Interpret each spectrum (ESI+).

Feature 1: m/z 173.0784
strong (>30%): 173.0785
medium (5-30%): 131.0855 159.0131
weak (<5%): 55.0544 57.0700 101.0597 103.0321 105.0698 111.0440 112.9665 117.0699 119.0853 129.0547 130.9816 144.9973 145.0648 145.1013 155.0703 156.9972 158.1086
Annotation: Tentative composition C6H14NaO4+. Another ion of the same compound would help confirm this. It comes off at 18.1 min.

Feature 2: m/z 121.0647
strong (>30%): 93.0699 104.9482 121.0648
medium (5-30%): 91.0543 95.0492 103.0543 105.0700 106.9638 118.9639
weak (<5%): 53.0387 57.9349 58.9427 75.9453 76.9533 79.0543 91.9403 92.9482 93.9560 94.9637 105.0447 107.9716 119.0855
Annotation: The ion is C8H9O+. It comes off at 18.1 min.

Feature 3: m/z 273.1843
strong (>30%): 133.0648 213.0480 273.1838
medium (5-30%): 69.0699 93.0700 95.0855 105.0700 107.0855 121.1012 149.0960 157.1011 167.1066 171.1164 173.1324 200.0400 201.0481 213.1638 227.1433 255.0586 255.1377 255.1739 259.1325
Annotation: The ion is C18H25O2+. A better scan would help confirm this. Confidence 0.95. It comes off at 18.1 min.
Fragment ions: 69.0699 = C5H9+ | 93.0700 = C7H9+ | 95.0855 = C7H11+ | 105.0700 = C8H9+ | 107.0855 = C8H11+ | 121.1012 = C9H13+ | 133.0648 = C9H9O+ | 149.0960 = C10H13O+ | 157.1011 = C12H13+ | 167.1066 = C10H15O2+ | 171.1164 = C13H15+ | 173.1324 = C13H17+ | 213.1638 = C16H21+ | 227.1433 = C16H19O+ | 255.1739 = C18H23O+ | 273.1838 = C18H25O2+ (precursor)

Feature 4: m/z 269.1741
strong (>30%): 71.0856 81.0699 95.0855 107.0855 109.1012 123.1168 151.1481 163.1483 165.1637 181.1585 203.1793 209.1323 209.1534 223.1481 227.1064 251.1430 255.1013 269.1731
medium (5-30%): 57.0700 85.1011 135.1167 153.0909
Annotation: Neutral losses: C2H4O2 to 209.1534, C6H10O4 to 123.1168. Candidate ion formulas, none certain: C15H25O4+, score 0.79. Under C15H25O4+: main product ions: 209.1534 C13H21O2+, 181.1585 C12H21O+, 165.1637 C12H21+, 163.1483 C12H19+, 153.0909 C9H13O2+, 151.1481 C11H19+, 135.1167 C10H15+, 123.1168 C9H15+, 109.1012 C8H13+, 107.0855 C8H11+, 95.0855 C7H11+, 85.1011 C6H13+, 81.0699 C6H9+, 71.0856 C5H11+, 57.0700 C4H9+. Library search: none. It comes off at 18.1 min.

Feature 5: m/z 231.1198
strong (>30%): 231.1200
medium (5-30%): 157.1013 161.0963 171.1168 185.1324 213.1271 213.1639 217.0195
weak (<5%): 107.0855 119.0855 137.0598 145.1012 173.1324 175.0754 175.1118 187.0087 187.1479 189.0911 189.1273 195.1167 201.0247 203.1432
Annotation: Low-mass fragments fit 173.1324 C13H17+, 171.1168 C13H15+, 157.1013 C12H13+, 145.1012 C11H13+, 119.0855 C9H11+, 107.0855 C8H11+. Formula: undetermined. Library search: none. It comes off at 18.1 min.

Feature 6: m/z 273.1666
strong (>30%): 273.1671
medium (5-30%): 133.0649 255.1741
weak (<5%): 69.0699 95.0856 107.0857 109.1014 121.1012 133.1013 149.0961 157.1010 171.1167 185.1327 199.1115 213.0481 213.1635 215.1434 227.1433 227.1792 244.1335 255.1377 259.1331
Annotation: Low-mass fragments fit 171.1167 C13H15+, 157.1010 C12H13+, 133.1013 C10H13+, 121.1012 C9H13+, 109.1014 C8H13+, 107.0857 C8H11+, 95.0856 C7H11+, 69.0699 C5H9+. Formula: undetermined. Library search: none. It comes off at 18.2 min.

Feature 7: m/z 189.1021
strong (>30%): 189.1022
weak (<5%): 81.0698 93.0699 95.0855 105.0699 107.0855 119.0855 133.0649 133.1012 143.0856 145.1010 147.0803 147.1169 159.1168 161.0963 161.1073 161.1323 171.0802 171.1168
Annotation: Tentative composition C11H13N2O+. Confidence 0.79. It comes off at 18.1 min.
Structure candidates for C11H12N2O [M+H]+, most likely first: Antipyrine, Cc1cc(=O)n(-c2ccccc2)n1C: 0.21 | something else: 0.79
Fragment ions: 81.0698 = C6H9+ | 93.0699 = C7H9+ | 95.0855 = C7H11+ | 105.0699 = C8H9+ | 107.0855 = C8H11+ | 119.0855 = C9H11+ | 133.0649 = C9H9O+ | 133.1012 = C10H13+ | 147.0803 = C10H11O+ | 161.1073 = C10H13N2+ | 189.1022 = C11H13N2O+ (precursor)

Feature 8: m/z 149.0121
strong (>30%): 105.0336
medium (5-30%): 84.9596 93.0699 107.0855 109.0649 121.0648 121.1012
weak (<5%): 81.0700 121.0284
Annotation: Formula: undetermined. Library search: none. It comes off at 18.0 min.

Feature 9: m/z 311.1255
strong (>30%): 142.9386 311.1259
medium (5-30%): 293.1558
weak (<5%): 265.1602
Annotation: Tentative composition C17H20NaO4+. Another ion of the same compound would help confirm this. It comes off at 18.0 min.

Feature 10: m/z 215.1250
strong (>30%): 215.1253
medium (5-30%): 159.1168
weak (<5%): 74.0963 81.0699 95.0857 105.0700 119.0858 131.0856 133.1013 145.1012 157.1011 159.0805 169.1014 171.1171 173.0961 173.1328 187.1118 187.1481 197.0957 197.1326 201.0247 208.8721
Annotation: Low-mass fragments fit 74.0963 C4H12N+. Formula: undetermined. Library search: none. It comes off at 18.1 min.

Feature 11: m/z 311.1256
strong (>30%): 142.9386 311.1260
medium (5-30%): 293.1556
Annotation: Tentative composition C17H20NaO4+. Another ion of the same compound would help confirm this. It comes off at 18.2 min.

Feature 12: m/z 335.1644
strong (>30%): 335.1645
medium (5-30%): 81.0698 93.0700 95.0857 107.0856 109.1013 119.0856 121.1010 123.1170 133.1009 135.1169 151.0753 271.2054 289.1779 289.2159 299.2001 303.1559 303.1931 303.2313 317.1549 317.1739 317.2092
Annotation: Tentative composition C22H23O3+. A better scan would help confirm this. Confidence 0.81. It comes off at 18.0 min.
Fragment ions: 81.0698 = C6H9+ | 93.0700 = C7H9+ | 95.0857 = C7H11+ | 107.0856 = C8H11+ | 109.1013 = C8H13+ | 119.0856 = C9H11+ | 121.1010 = C9H13+ | 123.1170 = C9H15+ | 133.1009 = C10H13+ | 135.1169 = C10H15+ | 151.0753 = C9H11O2+ | 317.1549 = C22H21O2+ | 335.1645 = C22H23O3+ (precursor)

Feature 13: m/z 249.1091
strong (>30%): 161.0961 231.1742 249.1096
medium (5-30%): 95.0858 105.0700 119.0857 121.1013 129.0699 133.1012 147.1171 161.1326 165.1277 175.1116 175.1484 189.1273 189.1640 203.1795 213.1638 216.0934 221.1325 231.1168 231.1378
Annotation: Tentative composition C12H18NaO4+. Another ion of the same compound would help confirm this. It comes off at 18.2 min.

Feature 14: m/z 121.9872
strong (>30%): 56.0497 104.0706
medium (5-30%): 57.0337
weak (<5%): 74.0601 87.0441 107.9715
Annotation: Likely inorganic or metal-containing ion. A better scan would help confirm this. Confidence 0.78. It comes off at 18.2 min.

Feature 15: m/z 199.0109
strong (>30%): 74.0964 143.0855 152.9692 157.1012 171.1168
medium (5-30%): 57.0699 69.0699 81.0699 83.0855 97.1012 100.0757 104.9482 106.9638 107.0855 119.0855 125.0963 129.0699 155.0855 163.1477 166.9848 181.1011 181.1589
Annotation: Likely nickel adduct ion: NiC4H13O5+. Confidence 0.73. It comes off at 18.1 min.

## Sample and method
Mass spectrometer: Q Exactive HF
Preparation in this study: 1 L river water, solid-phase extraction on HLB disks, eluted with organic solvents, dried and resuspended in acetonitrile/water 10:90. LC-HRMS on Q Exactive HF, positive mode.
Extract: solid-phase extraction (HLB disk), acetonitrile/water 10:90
Setting: river, Luxembourg monitoring
Material: river surface water
Method: LC-HRMS Q Exactive HF, positive mode
Title: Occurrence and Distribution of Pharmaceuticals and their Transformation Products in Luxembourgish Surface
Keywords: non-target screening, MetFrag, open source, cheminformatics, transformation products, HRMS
